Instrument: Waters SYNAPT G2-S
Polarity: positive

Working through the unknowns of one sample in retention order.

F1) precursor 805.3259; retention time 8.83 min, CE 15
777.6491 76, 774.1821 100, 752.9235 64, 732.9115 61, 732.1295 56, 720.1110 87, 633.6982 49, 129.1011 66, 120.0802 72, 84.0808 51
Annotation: No annotation. The spectrum may be mixed.

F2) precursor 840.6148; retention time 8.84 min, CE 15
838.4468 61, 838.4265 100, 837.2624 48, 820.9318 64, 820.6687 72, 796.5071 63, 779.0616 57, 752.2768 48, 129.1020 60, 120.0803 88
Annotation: No confident match or formula. The spectrum may be mixed.

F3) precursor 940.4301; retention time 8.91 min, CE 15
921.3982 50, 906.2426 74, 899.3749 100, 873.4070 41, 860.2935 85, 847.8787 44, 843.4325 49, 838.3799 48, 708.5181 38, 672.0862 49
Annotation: No confident match or formula. The spectrum may be mixed.
